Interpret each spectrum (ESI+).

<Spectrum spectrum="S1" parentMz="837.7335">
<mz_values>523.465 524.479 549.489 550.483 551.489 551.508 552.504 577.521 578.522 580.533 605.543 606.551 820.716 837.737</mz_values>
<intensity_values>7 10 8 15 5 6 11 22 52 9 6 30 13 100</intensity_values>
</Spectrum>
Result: Not annotated. RT 9.9 min.

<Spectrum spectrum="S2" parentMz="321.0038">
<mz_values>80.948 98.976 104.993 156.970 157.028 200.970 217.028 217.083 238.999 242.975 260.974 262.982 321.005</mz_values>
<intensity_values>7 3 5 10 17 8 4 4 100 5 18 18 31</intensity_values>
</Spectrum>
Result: Tentative formulas, best first: C11H11Cl2N2O5+ (score 0.15, explains 75%). RT 15.5 min.

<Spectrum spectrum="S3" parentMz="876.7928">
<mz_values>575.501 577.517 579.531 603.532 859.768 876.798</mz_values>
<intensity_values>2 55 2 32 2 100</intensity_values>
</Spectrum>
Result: C55H106NO6+; most likely C55H102O6 as [M+NH4]+. No structure assigned. Likely class: Glycerolipids. A better scan would help confirm this. RT 15.4 min.
Annotated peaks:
- 577.517 = C37H69O4+
- 876.798 = C55H106NO6+ precursor

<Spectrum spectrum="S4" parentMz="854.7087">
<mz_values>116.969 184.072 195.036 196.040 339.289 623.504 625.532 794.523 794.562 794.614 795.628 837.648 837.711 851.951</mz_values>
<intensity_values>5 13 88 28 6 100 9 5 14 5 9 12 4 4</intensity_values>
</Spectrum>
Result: Ion formula probably C49H97N3O6P+. Another ion of the same compound would help confirm this. RT 9.3 min.

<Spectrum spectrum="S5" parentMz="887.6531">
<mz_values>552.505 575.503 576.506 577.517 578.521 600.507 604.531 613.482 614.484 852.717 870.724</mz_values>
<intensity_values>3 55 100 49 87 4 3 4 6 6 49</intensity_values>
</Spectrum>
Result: Ion formula probably C55H92KO6+. RT 9.8 min.
Annotated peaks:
- 575.503 = C37H67O4+
- 576.506 = C39H69K+•
- 578.521 = C39H71K+•

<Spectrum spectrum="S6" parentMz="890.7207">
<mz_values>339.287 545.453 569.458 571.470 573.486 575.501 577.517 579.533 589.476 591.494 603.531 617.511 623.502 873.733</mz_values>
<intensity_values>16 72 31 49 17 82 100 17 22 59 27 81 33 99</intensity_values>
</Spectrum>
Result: Ion formula C57H96NO6+; adduct and structure open. A better scan would help confirm this. RT 9.8 min.

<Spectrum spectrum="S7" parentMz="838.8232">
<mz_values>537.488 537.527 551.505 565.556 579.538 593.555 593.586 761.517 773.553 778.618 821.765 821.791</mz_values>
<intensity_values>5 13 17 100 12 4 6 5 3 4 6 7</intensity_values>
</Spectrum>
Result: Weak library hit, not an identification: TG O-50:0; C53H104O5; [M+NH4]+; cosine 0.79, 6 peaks. RT 11.3 min.

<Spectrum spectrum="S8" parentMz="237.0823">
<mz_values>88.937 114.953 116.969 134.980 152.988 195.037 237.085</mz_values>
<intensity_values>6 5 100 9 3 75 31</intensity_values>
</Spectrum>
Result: Probably not a sample metabolite as such: calcium adduct ion, CaC8H21O3S+. RT 9.8 min.

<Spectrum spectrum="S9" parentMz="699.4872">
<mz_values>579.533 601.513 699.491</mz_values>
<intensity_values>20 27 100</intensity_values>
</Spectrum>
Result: Ion formula probably C37H73NaO8P+. A better scan would help confirm this. RT 12.4 min.

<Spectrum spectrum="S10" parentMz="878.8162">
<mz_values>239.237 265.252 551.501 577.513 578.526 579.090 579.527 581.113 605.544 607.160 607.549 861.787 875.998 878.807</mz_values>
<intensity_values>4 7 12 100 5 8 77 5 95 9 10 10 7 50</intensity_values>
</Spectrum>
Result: Ion formula C55H108NO6+; adduct and structure open. Likely class: Glycerolipids. RT 10.8 min.
Annotated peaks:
- 239.237 = C16H31O+
- 265.252 = C18H33O+
- 551.501 = C35H67O4+
- 605.544 = C38H71NO4+•

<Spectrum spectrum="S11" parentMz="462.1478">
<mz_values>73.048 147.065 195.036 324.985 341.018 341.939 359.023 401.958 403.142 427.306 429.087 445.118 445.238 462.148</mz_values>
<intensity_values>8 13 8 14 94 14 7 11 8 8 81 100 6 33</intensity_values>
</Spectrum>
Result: Likely siloxane background ion. RT 12.4 min.

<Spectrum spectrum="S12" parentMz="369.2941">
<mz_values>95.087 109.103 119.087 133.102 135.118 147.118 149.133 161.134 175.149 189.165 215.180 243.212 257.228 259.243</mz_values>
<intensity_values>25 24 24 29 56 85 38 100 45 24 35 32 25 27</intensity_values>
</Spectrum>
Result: Low-mass fragments fit 161.134 C12H17+, 149.133 C11H17+, 147.118 C11H15+, 135.118 C10H15+, 133.102 C10H13+, 119.087 C9H11+. RT 11.0 min.

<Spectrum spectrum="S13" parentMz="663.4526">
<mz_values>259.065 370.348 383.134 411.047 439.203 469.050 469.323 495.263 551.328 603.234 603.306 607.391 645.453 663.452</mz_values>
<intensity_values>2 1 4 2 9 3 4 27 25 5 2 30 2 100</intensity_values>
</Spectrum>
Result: Likely Tris(2,4-di-tert-butylphenyl)phosphate, CC(C)(C)c1ccc(OP(=O)(Oc2ccc(C(C)(C)C)cc2C(C)(C)C)Oc2ccc(C(C)(C)C)cc2C(C)(C)C)c(C(C)(C)C)c1 (C42H63O4P, [M+H]+). Likely class: Organic phosphoric acids and derivatives. RT 11.7 min.
Annotated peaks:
- 439.203 = C26H32O4P+
- 551.328 = C34H48O4P+
- 607.391 = C38H56O4P+ (loss of C4H8)
- 663.452 = C42H64O4P+ precursor
Chance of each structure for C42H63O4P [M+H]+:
- Tris(2,4-di-tert-butylphenyl)phosphate, CC(C)(C)c1ccc(OP(=O)(Oc2ccc(C(C)(C)C)cc2C(C)(C)C)Oc2ccc(C(C)(C)C)cc2C(C)(C)C)c(C(C)(C)C)c1 (76%)
- tris(3,5-ditert-butylphenyl) phosphate, CC(C)(C)c1cc(OP(=O)(Oc2cc(C(C)(C)C)cc(C(C)(C)C)c2)Oc2cc(C(C)(C)C)cc(C(C)(C)C)c2)cc(C(C)(C)C)c1 (4%)
- none of these (20%)

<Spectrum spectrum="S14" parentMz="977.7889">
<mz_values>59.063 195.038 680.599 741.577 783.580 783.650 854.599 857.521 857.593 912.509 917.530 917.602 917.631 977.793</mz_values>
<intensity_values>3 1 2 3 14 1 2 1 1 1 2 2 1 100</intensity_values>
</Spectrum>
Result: Ion formula probably C61H105N2O7+. Another ion of the same compound would help confirm this. RT 9.3 min.

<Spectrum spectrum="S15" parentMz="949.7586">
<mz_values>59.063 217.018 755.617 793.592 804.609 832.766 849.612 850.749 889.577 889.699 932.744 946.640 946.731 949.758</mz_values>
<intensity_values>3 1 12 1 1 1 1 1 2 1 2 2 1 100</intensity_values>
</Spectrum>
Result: Ion formula probably C59H101N2O7+. Another ion of the same compound would help confirm this. RT 9.5 min.
Annotated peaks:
- 755.617 = C48H83O6+
- 832.766 = C57H100O3+•
- 949.758 = C59H101N2O7+ precursor

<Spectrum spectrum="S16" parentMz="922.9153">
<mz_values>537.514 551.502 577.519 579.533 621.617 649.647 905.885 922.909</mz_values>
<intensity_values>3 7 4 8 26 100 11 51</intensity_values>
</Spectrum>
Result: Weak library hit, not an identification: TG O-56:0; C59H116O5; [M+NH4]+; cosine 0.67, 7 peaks. RT 12.2 min.

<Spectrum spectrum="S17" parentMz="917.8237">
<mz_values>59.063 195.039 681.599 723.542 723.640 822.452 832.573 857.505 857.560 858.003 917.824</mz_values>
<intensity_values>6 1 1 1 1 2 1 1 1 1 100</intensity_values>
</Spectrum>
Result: Ion formula probably C57H109N2O6+. Another ion of the same compound would help confirm this. RT 15.3 min.

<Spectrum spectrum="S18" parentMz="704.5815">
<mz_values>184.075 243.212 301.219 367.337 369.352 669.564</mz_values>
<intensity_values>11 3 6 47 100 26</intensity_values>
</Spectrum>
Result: Ion formula probably C43H78NO6+. RT 9.1 min.
Annotated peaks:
- 184.075 = C12H10NO+
- 301.219 = C20H29O2+
- 367.337 = C27H43+
- 369.352 = C27H45+

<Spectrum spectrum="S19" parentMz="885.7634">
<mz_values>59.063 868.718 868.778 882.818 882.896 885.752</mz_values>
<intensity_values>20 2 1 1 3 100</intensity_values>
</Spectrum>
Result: Ion formula probably C55H101N2O6+. Another ion of the same compound would help confirm this. RT 10.0 min.

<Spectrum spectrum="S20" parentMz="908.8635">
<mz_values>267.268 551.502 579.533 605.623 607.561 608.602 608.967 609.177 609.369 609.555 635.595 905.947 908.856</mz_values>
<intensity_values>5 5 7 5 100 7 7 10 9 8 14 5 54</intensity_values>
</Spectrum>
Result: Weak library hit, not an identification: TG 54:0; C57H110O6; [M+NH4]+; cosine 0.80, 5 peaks. RT 11.3 min.

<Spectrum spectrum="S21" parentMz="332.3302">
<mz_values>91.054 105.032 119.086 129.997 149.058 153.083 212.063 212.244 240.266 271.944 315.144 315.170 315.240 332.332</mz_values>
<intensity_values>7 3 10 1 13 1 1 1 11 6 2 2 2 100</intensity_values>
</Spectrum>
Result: Ion formula probably C23H42N+. RT 9.2 min.

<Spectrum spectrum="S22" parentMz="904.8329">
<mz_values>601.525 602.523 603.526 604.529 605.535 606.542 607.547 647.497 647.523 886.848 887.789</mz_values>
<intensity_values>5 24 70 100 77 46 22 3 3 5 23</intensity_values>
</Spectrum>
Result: Ion formula C57H110NO6+; adduct and structure open. A better scan would help confirm this. RT 10.5 min.
Annotated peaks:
- 603.526 = C38H69NO4+•
- 604.529 = C38H70NO4+
- 605.535 = C38H71NO4+•

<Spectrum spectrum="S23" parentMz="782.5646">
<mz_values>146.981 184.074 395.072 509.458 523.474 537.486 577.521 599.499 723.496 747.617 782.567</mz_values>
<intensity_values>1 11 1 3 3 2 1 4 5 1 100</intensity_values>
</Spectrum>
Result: Ion formula probably C42H82NNaO8P+. This spectrum alone may not be enough to confirm it. RT 15.5 min.
Annotated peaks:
- 723.496 = C39H73NaO8P+ (loss of C3H9N)
- 782.567 = C42H82NNaO8P+ precursor

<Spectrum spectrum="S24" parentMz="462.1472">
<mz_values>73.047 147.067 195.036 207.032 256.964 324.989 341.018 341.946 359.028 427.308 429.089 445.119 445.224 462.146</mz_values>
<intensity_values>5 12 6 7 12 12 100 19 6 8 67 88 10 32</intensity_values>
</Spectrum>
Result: Likely siloxane background ion. RT 14.7 min.

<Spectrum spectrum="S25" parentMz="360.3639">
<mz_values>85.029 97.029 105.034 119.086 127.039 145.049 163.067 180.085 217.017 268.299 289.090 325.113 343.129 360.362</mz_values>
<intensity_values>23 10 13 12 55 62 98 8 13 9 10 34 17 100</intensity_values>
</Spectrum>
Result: Low-mass fragments fit 119.086 C9H11+, 85.029 C4H5O2+. RT 14.4 min.

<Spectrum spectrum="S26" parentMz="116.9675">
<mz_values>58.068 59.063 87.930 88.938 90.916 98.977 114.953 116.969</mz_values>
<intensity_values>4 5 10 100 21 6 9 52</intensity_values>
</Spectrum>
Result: Likely inorganic or metal-containing ion. RT 12.0 min.

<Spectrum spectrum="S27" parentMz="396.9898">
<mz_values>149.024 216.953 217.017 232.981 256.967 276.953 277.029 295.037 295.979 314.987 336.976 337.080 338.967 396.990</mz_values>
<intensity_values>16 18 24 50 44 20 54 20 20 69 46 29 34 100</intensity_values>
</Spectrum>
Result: Likely inorganic or metal-containing ion. RT 15.9 min.

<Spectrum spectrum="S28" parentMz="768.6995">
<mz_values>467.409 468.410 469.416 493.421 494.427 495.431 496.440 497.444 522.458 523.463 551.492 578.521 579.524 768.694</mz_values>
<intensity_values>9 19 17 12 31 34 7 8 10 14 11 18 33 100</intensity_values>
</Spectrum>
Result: Ion formula probably C47H92NO6+. What was isolated is the M+2 isotope of that ion. RT 9.9 min.

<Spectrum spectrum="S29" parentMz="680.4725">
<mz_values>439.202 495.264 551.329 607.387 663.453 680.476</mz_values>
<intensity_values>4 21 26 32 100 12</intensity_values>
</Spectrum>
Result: Likely Tris(2,4-di-tert-butylphenyl)phosphate, CC(C)(C)c1ccc(OP(=O)(Oc2ccc(C(C)(C)C)cc2C(C)(C)C)Oc2ccc(C(C)(C)C)cc2C(C)(C)C)c(C(C)(C)C)c1 or a close isomer (C42H63O4P, [M+NH4]+). Likely class: Organic phosphoric acids and derivatives. RT 12.0 min.
Annotated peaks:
- 439.202 = C26H32O4P+
- 495.264 = C30H40O4P+
- 551.329 = C34H48O4P+
- 663.453 = C42H64O4P+ (loss of NH3)
- 680.476 = C42H67NO4P+ precursor
Chance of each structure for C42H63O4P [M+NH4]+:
- Tris(2,4-di-tert-butylphenyl)phosphate, CC(C)(C)c1ccc(OP(=O)(Oc2ccc(C(C)(C)C)cc2C(C)(C)C)Oc2ccc(C(C)(C)C)cc2C(C)(C)C)c(C(C)(C)C)c1 (36%)
- tris(3,5-ditert-butylphenyl) phosphate, CC(C)(C)c1cc(OP(=O)(Oc2cc(C(C)(C)C)cc(C(C)(C)C)c2)Oc2cc(C(C)(C)C)cc(C(C)(C)C)c2)cc(C(C)(C)C)c1 (4%)
- none of these (60%)

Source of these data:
Species: Homo sapiens
Run details: material: fasted plasma; clinical group: bipolar disorder (type I); method: positive mode QTOF
Title: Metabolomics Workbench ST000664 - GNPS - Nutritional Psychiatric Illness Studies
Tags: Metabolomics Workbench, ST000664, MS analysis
